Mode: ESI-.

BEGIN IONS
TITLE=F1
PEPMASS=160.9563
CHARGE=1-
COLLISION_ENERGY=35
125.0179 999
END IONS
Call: Ion formula C6H3Cl2O-; adduct and structure open. Possibly formed in the source. Much of the strong signal is not assigned to this ion. Observed at 3405 s.

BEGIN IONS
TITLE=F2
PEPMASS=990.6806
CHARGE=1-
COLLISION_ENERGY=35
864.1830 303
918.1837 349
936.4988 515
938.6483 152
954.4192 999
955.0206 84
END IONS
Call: Tentative composition C56H97NO11P-. This scan alone may not settle the call. Much of the strong signal is not assigned to this ion. Observed at 3403 s.

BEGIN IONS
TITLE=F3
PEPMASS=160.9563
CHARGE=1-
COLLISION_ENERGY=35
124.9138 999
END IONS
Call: Ion formula C6H3Cl2O-; adduct and structure open. Possibly formed in the source. Much of the strong signal is not assigned to this ion. Observed at 3406 s.

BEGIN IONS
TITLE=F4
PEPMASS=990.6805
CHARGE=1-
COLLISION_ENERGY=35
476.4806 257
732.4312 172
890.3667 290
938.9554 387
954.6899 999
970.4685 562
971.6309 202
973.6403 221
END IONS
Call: Tentative composition C56H97NO11P-. This scan alone may not settle the call. Observed at 3412 s.

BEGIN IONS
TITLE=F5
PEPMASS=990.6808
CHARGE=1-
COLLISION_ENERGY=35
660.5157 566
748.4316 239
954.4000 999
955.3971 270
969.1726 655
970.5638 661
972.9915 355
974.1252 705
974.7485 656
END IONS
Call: Tentative composition C56H97NO11P-. This scan alone may not settle the call. Much of the strong signal is not assigned to this ion. Observed at 3404 s.

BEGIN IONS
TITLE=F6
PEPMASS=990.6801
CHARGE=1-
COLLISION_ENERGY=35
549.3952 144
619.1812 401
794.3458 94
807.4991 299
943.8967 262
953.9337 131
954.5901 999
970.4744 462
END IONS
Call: Tentative composition C56H97NO11P-. This scan alone may not settle the call. Much of the strong signal is not assigned to this ion. Observed at 3410 s.

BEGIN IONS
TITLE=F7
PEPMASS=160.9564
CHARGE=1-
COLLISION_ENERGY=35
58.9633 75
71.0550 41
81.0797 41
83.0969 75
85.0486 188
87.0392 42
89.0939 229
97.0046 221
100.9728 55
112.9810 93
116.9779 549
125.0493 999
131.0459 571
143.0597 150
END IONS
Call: Tentative composition C6H3Cl2O-. Possibly formed in the source. Much of the strong signal is not assigned to this ion. Observed at 3417 s.

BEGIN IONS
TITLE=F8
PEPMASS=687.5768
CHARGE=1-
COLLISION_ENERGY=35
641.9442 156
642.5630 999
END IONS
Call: Reads as inorganic or metal-containing ion. Estimated probability 0.65. Observed at 3416 s.

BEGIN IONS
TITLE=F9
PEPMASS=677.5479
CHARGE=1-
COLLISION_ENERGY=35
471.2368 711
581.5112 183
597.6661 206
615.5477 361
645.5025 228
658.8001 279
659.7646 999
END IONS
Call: Reads as inorganic or metal-containing ion. Estimated probability 0.65. Observed at 3411 s.

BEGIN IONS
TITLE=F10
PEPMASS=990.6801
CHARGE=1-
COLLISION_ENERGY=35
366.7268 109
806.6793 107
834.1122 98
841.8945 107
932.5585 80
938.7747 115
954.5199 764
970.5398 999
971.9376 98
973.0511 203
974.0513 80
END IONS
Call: Tentative composition C56H97NO11P-. This scan alone may not settle the call. Much of the strong signal is not assigned to this ion. Observed at 3407 s.

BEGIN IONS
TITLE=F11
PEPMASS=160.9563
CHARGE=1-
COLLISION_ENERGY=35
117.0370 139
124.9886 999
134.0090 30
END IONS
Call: Tentative composition C6H3Cl2O-. Possibly formed in the source. Much of the strong signal is not assigned to this ion. Observed at 3414 s.

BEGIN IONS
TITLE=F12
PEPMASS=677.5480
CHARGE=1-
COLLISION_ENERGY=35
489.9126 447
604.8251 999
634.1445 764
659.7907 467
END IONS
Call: Reads as inorganic or metal-containing ion. Estimated probability 0.65. Observed at 3402 s.

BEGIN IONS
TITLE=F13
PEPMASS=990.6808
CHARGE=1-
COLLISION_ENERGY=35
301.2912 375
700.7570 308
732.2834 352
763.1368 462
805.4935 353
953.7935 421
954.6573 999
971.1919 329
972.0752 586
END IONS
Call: Tentative composition C56H97NO11P-. This scan alone may not settle the call. Observed at 3408 s.

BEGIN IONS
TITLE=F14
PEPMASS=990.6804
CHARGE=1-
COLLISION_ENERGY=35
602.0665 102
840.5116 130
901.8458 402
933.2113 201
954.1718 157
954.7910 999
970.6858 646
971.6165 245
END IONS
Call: Tentative composition C56H97NO11P-. This scan alone may not settle the call. Much of the strong signal is not assigned to this ion. Observed at 3401 s.

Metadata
Listed for the study as a whole: Jatropha curcas, blank sample
Instrument: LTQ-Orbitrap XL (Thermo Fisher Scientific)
Sample: organism: Jatropha curcas; tissue: fruit; dev stage: stage 2
Project: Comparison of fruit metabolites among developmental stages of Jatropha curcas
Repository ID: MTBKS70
